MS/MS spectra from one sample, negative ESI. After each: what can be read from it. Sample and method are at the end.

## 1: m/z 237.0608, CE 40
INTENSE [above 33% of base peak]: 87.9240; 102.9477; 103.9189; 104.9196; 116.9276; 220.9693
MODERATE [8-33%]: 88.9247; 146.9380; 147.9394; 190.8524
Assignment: Reads as inorganic or metal-containing ion. The spectrum may be mixed. RT 98 s.

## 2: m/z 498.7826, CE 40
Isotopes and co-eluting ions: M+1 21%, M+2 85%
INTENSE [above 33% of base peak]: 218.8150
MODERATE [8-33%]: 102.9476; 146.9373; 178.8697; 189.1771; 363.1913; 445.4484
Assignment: Reads as inorganic or metal-containing ion. RT 98 s.

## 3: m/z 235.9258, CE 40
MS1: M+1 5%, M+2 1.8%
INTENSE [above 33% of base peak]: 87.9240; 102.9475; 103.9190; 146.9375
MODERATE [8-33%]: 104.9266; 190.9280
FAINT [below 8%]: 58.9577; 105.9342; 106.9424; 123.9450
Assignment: Reads as inorganic or metal-containing ion. RT 98 s.

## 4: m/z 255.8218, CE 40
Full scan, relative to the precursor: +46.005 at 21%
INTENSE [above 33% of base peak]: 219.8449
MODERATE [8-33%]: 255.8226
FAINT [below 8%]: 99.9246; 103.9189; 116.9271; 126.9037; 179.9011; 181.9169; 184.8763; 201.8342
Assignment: Reads as inorganic or metal-containing ion. RT 99 s.

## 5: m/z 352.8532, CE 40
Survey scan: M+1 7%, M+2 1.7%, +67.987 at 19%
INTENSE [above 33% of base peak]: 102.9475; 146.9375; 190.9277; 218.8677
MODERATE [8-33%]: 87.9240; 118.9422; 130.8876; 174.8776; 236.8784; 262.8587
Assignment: Reads as inorganic or metal-containing ion. RT 99 s.

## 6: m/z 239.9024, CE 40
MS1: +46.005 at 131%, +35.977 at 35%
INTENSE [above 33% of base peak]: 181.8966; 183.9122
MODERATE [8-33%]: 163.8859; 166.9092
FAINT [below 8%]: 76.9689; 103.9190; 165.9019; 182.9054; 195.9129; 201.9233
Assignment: Reads as inorganic or metal-containing ion. RT 99 s.

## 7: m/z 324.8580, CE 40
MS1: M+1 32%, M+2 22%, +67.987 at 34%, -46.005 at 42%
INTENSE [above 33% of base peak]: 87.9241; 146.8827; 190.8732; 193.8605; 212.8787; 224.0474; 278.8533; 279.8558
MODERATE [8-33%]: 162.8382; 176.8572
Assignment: Reads as inorganic or metal-containing ion. RT 99 s.

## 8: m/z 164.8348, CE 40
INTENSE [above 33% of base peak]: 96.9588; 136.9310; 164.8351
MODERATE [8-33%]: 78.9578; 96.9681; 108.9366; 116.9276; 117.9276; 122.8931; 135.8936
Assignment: Reads as inorganic or metal-containing ion. The spectrum may be mixed. RT 99 s.

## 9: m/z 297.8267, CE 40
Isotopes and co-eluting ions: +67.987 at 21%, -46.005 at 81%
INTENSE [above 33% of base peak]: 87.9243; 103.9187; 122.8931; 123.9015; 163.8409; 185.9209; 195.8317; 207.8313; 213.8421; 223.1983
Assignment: Reads as inorganic or metal-containing ion. RT 100 s.

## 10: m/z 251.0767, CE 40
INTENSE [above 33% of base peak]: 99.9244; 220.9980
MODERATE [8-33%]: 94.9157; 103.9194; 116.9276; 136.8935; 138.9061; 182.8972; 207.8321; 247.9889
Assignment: Reads as inorganic or metal-containing ion. The spectrum may be mixed. RT 100 s.

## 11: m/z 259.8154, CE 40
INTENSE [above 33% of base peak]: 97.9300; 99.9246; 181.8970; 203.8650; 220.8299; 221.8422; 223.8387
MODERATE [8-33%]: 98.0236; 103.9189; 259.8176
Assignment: Reads as inorganic or metal-containing ion. The spectrum may be mixed. RT 100 s.

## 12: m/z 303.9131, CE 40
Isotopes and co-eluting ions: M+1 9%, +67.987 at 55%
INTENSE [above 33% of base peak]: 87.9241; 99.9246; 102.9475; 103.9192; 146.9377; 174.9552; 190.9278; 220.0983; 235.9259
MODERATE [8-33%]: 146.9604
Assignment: Reads as inorganic or metal-containing ion. RT 100 s.

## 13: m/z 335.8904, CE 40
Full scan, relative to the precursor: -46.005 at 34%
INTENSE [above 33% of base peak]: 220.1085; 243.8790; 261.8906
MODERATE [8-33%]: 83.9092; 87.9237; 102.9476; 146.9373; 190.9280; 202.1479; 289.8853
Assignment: Reads as inorganic or metal-containing ion. RT 100 s.

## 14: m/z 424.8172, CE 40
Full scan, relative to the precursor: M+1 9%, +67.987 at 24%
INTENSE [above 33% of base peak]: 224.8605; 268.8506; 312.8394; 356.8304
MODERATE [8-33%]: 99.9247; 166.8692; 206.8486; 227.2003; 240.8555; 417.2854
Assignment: Reads as inorganic or metal-containing ion. RT 100 s.

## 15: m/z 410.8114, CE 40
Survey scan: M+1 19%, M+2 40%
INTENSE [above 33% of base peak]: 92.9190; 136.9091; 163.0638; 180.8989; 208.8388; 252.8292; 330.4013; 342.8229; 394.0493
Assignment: Reads as inorganic or metal-containing ion. RT 101 s.

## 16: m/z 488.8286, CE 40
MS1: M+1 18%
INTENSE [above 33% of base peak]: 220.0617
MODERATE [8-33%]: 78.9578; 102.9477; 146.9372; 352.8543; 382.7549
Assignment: Reads as inorganic or metal-containing ion. RT 101 s.

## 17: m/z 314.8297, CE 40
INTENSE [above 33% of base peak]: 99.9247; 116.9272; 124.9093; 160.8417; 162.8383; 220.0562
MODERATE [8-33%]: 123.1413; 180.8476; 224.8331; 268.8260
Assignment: Reads as inorganic or metal-containing ion. The spectrum may be mixed. RT 101 s.

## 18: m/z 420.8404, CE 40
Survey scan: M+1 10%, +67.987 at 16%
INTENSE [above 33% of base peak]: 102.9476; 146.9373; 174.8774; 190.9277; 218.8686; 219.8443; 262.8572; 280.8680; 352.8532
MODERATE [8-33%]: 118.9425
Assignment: Reads as inorganic or metal-containing ion. RT 101 s.

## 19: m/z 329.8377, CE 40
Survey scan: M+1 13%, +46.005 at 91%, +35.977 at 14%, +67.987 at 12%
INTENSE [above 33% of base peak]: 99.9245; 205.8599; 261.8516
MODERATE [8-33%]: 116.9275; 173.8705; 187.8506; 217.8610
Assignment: Reads as inorganic or metal-containing ion. RT 101 s.

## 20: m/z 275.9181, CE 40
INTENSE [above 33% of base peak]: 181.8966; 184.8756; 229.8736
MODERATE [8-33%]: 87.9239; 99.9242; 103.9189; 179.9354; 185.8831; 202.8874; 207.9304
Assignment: Reads as inorganic or metal-containing ion. The spectrum may be mixed. RT 101 s.

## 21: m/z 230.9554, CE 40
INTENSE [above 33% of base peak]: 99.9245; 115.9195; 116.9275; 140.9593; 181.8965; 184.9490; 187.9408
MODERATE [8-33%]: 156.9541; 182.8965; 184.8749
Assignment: Reads as inorganic or metal-containing ion. The spectrum may be mixed. RT 101 s.

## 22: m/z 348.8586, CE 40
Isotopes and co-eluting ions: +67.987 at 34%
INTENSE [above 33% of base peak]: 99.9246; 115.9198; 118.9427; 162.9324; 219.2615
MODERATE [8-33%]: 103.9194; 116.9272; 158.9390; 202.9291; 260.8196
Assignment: Reads as inorganic or metal-containing ion. RT 101 s.

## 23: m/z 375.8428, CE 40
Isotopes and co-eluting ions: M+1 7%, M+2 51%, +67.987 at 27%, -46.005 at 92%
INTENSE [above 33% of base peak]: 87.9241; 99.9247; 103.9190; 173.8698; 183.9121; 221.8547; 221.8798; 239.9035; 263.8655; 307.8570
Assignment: Reads as inorganic or metal-containing ion. RT 102 s.

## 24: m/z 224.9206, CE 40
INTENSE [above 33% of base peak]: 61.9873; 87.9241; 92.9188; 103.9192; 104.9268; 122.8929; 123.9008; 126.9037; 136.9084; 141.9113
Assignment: Reads as inorganic or metal-containing ion. The spectrum may be mixed. RT 102 s.

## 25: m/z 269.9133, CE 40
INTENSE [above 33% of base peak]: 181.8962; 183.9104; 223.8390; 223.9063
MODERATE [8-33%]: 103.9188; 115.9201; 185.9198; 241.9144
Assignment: Reads as inorganic or metal-containing ion. The spectrum may be mixed. RT 102 s.

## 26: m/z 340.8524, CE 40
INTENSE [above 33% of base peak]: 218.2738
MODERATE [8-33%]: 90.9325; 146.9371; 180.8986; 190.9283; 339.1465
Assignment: Reads as inorganic or metal-containing ion. This scan alone may not settle the call. RT 102 s.

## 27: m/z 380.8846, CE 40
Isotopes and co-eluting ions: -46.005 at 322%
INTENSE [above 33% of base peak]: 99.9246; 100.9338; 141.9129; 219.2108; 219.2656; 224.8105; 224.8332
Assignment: Reads as inorganic or metal-containing ion. RT 102 s.

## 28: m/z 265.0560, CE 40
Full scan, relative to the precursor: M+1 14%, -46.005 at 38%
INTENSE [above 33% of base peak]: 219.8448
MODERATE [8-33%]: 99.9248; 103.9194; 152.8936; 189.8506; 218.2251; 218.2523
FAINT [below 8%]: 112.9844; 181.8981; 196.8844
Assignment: Reads as inorganic or metal-containing ion. RT 102 s.

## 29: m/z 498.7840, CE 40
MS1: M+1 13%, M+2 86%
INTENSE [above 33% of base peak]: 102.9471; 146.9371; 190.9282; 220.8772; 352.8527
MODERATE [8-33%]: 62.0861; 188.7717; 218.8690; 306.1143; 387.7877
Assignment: Reads as inorganic or metal-containing ion. RT 102 s.

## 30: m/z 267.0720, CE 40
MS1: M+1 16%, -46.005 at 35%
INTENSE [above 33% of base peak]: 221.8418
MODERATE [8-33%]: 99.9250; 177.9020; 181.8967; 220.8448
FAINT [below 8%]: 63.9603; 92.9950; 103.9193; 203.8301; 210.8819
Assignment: Reads as inorganic or metal-containing ion. RT 102 s.

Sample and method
Organism or sample type: Edwardsiella tarda
Mass spectrometer: Agilent 6470A
Preparation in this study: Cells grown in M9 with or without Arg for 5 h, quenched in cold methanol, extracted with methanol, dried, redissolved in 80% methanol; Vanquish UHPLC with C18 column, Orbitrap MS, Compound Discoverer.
Medium: M9 minimal medium
Material: Bacterial cells
Time: 5 h
Strain: ATCC 15947
Treatment: exogenous L-arginine
Study: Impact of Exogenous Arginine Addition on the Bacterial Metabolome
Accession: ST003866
